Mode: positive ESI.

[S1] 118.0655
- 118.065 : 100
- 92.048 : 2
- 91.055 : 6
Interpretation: Composition C8H8N+; not identified further. This scan alone may not settle the call. Eluted at 68 s.
Peak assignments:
- 118.065 C8H8N+ (precursor)
- 92.048 C6H6N+ loss of C2H2
- 91.055 C7H7+ loss of HCN

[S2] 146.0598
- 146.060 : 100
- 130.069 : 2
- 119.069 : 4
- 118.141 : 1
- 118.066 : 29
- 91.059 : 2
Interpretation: Composition C9H8NO+; not identified further. This scan alone may not settle the call. Eluted at 60 s.
Peak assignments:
- 146.060 C9H8NO+ (precursor)
- 118.066 C8H8N+ loss of CO

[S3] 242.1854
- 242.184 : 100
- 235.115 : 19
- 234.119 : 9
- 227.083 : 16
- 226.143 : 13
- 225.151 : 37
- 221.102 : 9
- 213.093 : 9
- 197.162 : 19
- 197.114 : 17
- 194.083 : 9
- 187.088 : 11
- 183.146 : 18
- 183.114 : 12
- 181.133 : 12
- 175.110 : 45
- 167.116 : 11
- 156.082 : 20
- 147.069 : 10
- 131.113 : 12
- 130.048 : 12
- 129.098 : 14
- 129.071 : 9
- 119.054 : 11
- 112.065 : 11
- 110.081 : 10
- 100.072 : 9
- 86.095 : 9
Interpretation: Composition C12H24N3O2+; not identified further. This scan alone may not settle the call. Eluted at 60 s.

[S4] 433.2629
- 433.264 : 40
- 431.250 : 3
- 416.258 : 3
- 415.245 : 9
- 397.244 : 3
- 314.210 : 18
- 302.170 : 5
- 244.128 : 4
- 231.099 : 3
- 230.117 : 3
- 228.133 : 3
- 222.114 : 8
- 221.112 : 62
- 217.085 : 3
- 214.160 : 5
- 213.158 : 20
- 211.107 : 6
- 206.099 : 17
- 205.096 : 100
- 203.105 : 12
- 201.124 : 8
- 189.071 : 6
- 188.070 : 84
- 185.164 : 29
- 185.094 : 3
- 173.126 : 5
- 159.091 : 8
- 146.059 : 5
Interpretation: Likely formula C19H36N4O7 ([M+H]+, ion C19H37N4O7+). Eluted at 68 s.
Structure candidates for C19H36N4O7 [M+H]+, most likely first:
- CCC(C)C(N)C(=O)NC(C(=O)NC(C(=O)NC(C(=O)O)C(C)O)C(C)O)C(C)C (in silico): 0.06
- CC(C)CC(N)C(=O)NC(C(=O)NC(C(=O)NC(C(=O)O)C(C)O)C(C)O)C(C)C (in silico): 0.06
- other: 0.88
Peak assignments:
- 433.264 C19H37N4O7+ (precursor)
- 302.170 C13H24N3O5+
- 244.128 C10H18N3O4+
- 221.112 C8H17N2O5+
- 213.158 C11H21N2O2+
- 211.107 C10H15N2O3+
- 205.096 C11H13N2O2+
- 201.124 C9H17N2O3+
- 188.070 C11H10NO2+
- 185.164 C10H21N2O+
- 173.126 C8H17N2O2+
- 159.091 C10H11N2+
- 146.059 C9H8NO+

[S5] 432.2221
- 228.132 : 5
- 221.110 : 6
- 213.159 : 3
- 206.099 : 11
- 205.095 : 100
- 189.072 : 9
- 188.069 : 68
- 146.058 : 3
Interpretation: [M+H]+ of C21H29N5O5; a weak lead is CC(C)CC(NC(=O)C(N)CC(N)=O)C(=O)NC(Cc1c[nH]c2ccccc12)C(=O)O or something close to it. Likely class: Polypeptides. Eluted at 59 s.
Structure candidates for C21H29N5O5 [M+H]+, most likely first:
- CC(C)CC(NC(=O)C(N)CC(N)=O)C(=O)NC(Cc1c[nH]c2ccccc12)C(=O)O: 0.22
- CCC(C)C(NC(=O)C(N)CC(N)=O)C(=O)NC(Cc1c[nH]c2ccccc12)C(=O)O: 0.07
- other: 0.71

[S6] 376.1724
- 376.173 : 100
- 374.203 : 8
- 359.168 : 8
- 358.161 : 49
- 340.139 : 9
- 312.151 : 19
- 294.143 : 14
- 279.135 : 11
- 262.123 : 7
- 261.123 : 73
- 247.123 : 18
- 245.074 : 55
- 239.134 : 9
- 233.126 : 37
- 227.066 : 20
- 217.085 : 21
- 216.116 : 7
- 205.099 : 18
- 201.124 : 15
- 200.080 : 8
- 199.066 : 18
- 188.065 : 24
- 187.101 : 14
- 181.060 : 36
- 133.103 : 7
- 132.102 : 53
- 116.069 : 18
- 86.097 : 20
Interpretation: Ion formula probably C15H26N3O8+. This scan alone may not settle the call. Eluted at 65 s.
Peak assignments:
- 376.173 C15H26N3O8+ (precursor)
- 358.161 C15H24N3O7+ loss of H2O
- 294.143 C14H20N3O4+ loss of CH6O4
- 279.135 C14H19N2O4+ loss of CH7NO4
- 261.123 C14H17N2O3+
- 245.074 C9H13N2O6+
- 233.126 C13H17N2O2+
- 227.066 C9H11N2O5+
- 217.085 C13H13O3+
- 201.124 C9H17N2O3+
- 188.065 C6H10N3O4+
- 181.060 C8H9N2O3+
- 132.102 C6H14NO2+
- 116.069 C5H10NO2+
- 86.097 C5H12N+

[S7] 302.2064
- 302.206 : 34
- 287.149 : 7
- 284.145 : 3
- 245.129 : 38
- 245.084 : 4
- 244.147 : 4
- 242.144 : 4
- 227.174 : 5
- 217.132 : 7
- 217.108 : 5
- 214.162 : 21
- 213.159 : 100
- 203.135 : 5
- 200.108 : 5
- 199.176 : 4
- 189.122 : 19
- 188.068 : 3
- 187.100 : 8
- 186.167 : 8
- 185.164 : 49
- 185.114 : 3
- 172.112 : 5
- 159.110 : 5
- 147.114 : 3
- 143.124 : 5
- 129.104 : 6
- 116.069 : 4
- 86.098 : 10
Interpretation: Ion formula probably C14H28N3O4+. Eluted at 63 s.
Peak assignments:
- 302.206 C14H28N3O4+ (precursor)
- 227.174 C12H23N2O2+ loss of C2H5NO2
- 217.132 C13H17N2O+ loss of CH11NO3
- 213.159 C11H21N2O2+ loss of C3H7NO2
- 189.122 C8H17N2O3+
- 185.164 C10H21N2O+
- 172.112 C12H14N+
- 129.104 C6H13N2O+
- 116.069 C5H10NO2+

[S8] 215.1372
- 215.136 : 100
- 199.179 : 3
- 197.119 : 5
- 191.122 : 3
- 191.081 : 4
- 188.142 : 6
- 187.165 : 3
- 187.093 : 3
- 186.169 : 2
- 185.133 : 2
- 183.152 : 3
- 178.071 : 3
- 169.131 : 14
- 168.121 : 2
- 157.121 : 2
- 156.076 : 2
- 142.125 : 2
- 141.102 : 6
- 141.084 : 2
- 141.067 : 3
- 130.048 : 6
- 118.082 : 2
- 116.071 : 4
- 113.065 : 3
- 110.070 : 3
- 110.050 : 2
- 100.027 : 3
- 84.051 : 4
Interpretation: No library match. No formula scored well. Mass differences fit CH2O2 to 169.131. Fragments with one fitting formula: 116.071 C5H10NO2+. Eluted at 61 s.

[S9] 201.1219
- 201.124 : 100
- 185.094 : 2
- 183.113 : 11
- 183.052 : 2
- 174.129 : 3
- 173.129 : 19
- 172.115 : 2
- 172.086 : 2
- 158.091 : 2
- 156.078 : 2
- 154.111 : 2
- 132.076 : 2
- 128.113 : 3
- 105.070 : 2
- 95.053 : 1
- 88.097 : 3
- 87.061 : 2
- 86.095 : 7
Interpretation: Likely formula C9H16N2O3 ([M+H]+, ion C9H17N2O3+). Likely class: Carboxylic acids and derivatives. This scan alone may not settle the call. Eluted at 53 s.
Structure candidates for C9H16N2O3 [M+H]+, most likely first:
- CC(C)CC1N=C(O)C(CO)N=C1O: 0.30
- Cyclo-(Ile-Ser), CCC(C)C1NC(=O)C(CO)NC1=O: 0.24
- other: 0.46
Peak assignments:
- 201.124 C9H17N2O3+ (precursor)
- 185.094 C8H13N2O3+ loss of CH4
- 183.113 C9H15N2O2+ loss of H2O
- 173.129 C8H17N2O2+ loss of CO
- 105.070 C8H9+ loss of CH8N2O3
- 86.095 C5H12N+

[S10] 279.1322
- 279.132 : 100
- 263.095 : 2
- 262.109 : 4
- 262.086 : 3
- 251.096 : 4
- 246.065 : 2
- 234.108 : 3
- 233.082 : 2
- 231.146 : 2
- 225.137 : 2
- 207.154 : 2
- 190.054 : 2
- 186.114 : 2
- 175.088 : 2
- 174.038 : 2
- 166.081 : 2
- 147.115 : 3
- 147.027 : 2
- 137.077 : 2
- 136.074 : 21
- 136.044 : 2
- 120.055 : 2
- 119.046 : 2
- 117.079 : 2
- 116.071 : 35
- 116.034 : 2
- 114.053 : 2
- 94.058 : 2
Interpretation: [M+H]+ of C14H18N2O4; probably tyrosyl-proline, NC(Cc1ccc(O)cc1)C(=O)N1CCCC1C(=O)O or a near isomer. Likely class: Carboxylic acids and derivatives. Eluted at 53 s.
Structure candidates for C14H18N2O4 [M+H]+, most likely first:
- tyrosyl-proline, NC(Cc1ccc(O)cc1)C(=O)N1CCCC1C(=O)O: 0.43
- other: 0.57
Peak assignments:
- 279.132 C14H19N2O4+ (precursor)
- 262.109 C14H16NO4+ loss of NH3
- 233.082 C13H13O4+ loss of CH6N2
- 175.088 C10H11N2O+
- 147.115 C11H15+
- 136.074 C8H10NO+
- 119.046 C3H7N2O3+
- 116.071 C5H10NO2+
- 116.034 C4H6NO3+
- 114.053 C5H8NO2+

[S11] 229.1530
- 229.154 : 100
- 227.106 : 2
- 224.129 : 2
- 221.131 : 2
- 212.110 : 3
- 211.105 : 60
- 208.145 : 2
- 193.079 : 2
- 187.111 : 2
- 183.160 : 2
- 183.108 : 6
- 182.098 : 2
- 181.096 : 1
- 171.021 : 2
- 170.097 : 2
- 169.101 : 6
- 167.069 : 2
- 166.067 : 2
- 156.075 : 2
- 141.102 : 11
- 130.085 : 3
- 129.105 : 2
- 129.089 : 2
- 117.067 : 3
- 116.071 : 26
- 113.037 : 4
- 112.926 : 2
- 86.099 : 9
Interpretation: Composition C11H21N2O3+; not identified further. This scan alone may not settle the call. Eluted at 56 s.

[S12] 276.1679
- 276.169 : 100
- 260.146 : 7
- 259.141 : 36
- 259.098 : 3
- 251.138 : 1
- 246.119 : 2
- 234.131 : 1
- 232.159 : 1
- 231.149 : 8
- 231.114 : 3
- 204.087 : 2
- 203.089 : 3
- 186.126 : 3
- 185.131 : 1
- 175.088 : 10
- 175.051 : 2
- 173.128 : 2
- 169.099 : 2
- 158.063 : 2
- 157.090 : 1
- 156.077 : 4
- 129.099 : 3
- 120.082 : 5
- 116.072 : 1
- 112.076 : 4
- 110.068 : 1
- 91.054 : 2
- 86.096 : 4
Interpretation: Ion formula probably C15H22N3O2+. This scan alone may not settle the call. Eluted at 50 s.

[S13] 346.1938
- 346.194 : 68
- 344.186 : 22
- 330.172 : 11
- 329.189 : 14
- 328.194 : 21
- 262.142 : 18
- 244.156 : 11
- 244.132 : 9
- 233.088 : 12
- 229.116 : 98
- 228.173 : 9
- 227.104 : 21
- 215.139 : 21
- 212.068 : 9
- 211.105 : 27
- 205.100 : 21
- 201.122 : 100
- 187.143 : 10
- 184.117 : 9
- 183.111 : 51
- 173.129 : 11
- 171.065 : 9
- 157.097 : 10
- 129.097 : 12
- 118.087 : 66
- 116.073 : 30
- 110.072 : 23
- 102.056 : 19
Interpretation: Likely formula C15H27N3O6 ([M+H]+, ion C15H28N3O6+). Eluted at 69 s.
Structure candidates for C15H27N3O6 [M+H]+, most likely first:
- Glu-Val-Val, CC(C)C(NC(=O)C(NC(=O)C(N)CCC(=O)O)C(C)C)C(=O)O: 0.36
- other: 0.64
Peak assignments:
- 346.194 C15H28N3O6+ (precursor)
- 244.156 C12H22NO4+
- 229.116 C10H17N2O4+
- 228.173 C11H22N3O2+
- 227.104 C10H15N2O4+
- 215.139 C10H19N2O3+
- 201.122 C9H17N2O3+
- 187.143 C9H19N2O2+
- 183.111 C9H15N2O2+
- 173.129 C8H17N2O2+
- 171.065 C8H11O4+
- 157.097 C7H13N2O2+
- 118.087 C5H12NO2+
- 110.072 C5H8N3+
- 102.056 C4H8NO2+

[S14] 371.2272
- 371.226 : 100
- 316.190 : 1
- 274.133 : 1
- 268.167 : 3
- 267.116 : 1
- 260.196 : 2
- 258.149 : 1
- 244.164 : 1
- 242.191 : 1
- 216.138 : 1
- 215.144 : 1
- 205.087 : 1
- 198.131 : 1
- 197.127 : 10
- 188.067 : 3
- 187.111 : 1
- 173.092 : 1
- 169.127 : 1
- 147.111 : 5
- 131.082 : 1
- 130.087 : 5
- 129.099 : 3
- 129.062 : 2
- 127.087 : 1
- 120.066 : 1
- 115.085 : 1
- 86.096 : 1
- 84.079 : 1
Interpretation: Ion formula probably C17H31N4O5+. This scan alone may not settle the call. Eluted at 56 s.
Peak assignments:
- 371.226 C17H31N4O5+ (precursor)
- 260.196 C12H26N3O3+
- 258.149 C16H20NO2+
- 244.164 C11H22N3O3+
- 216.138 C14H18NO+
- 215.144 C15H19O+
- 197.127 C10H17N2O2+
- 188.067 C6H10N3O4+
- 187.111 C13H15O+
- 173.092 C7H13N2O3+
- 131.082 C5H11N2O2+
- 130.087 C6H12NO2+
- 127.087 C6H11N2O+
- 120.066 C4H10NO3+
- 115.085 C5H11N2O+
- 86.096 C5H12N+
- 84.079 C5H10N+

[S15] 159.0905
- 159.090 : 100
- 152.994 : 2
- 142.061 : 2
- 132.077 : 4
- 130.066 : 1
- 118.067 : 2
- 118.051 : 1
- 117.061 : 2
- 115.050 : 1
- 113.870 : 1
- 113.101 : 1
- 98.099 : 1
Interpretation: Ion formula probably C10H11N2+. This scan alone may not settle the call. Eluted at 62 s.

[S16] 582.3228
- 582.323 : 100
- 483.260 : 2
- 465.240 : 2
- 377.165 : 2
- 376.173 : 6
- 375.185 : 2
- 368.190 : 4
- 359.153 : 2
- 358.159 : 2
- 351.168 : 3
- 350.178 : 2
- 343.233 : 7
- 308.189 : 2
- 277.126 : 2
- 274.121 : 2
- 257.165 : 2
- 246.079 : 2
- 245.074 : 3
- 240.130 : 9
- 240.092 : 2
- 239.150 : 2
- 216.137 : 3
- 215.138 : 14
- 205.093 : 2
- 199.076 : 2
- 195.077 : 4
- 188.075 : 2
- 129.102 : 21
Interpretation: Likely formula C26H43N7O8 ([M+H]+, ion C26H44N7O8+). Eluted at 64 s.
Structure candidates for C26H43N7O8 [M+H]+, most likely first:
- CC(C)C(NC(=O)C1CCCN1C(=O)C(CCCCN)NC(=O)C(CCC(N)=O)NC(=O)C1CCC(=O)N1)C(=O)O (in silico): 0.15
- other: 0.85
Peak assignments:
- 582.323 C26H44N7O8+ (precursor)
- 483.260 C21H35N6O7+ loss of C5H9NO
- 465.240 C21H33N6O6+
- 377.165 C14H25N4O8+
- 375.185 C15H27N4O7+
- 359.153 C14H23N4O7+
- 358.159 C15H24N3O7+
- 351.168 C16H23N4O5+
- 257.165 C16H21N2O+
- 240.130 C6H18N5O5+
- 240.092 C5H14N5O6+
- 216.137 C14H18NO+
- 215.138 C10H19N2O3+
- 205.093 C6H13N4O4+
- 195.077 C9H11N2O3+
- 129.102 C6H13N2O+

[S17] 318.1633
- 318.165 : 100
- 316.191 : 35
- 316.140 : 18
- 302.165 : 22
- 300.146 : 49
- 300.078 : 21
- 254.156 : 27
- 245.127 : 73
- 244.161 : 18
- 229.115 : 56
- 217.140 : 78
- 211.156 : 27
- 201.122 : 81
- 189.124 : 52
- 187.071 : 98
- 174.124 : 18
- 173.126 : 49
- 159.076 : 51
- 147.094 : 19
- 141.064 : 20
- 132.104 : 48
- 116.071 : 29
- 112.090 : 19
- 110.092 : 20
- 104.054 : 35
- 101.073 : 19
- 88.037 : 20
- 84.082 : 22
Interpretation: Ion formula probably C13H24N3O6+. This scan alone may not settle the call. Eluted at 71 s.
Structure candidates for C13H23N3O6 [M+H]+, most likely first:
- Glu-Gly-Ile, CCC(C)C(NC(=O)CNC(=O)C(N)CCC(=O)O)C(=O)O: 0.09
- Glu-Gly-Leu, CC(C)CC(NC(=O)CNC(=O)C(N)CCC(=O)O)C(=O)O: 0.03
- other: 0.88
Peak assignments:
- 318.165 C13H24N3O6+ (precursor)
- 229.115 C10H17N2O4+ loss of C3H7NO2
- 201.122 C9H17N2O3+
- 189.124 C8H17N2O3+
- 187.071 C7H11N2O4+
- 174.124 C7H16N3O2+
- 159.076 C6H11N2O3+
- 141.064 C6H9N2O2+
- 116.071 C5H10NO2+
- 88.037 C3H6NO2+
- 84.082 C5H10N+

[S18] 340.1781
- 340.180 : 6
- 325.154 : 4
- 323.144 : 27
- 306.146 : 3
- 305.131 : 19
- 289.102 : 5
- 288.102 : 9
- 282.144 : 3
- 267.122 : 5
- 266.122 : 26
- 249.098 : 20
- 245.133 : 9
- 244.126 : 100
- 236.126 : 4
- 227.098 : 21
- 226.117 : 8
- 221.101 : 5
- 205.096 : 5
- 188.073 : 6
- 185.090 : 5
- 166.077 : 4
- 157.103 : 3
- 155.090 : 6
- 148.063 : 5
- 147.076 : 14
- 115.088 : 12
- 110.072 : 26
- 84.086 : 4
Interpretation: Ion formula probably C18H22N5O2+. This scan alone may not settle the call. Much of the strong signal is not assigned to this ion. Eluted at 66 s.

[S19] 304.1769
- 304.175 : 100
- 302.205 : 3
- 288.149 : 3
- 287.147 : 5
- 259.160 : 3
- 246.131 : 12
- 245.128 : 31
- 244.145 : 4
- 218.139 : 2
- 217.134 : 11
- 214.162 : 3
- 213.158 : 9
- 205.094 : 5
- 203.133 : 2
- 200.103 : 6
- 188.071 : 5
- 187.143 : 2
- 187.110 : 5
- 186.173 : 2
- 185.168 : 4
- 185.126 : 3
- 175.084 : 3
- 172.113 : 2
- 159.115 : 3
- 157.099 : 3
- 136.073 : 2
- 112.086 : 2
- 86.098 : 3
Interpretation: [M+H]+ of C15H21N5O2; a weak lead is N=C(N)NCCCC1NC(=O)C(Cc2ccccc2)NC1=O or something close to it. Eluted at 64 s.
Structure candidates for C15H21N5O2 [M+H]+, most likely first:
- N=C(N)NCCCC1NC(=O)C(Cc2ccccc2)NC1=O: 0.61
- other: 0.39
Peak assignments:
- 304.175 C15H22N5O2+ (precursor)
- 287.147 C15H19N4O2+ loss of NH3
- 245.128 C14H17N2O2+ loss of CH5N3
- 244.145 C14H18N3O+ loss of CH4N2O
- 217.134 C13H17N2O+ loss of C2H5N3O
- 188.071 C11H10NO2+
- 187.143 C9H19N2O2+
- 172.113 C12H14N+
- 159.115 C12H15+
- 157.099 C12H13+
- 112.086 C5H10N3+

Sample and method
Organism listed for the study: Staphylococcus
Mass spectrometer: maXis
Medium: Tryptic Soy Broth
Material: bacterial culture supernatant extract
Setting: healthy human skin isolate
Extract: methanol
Study: Staphylococcus healthy skin isolates
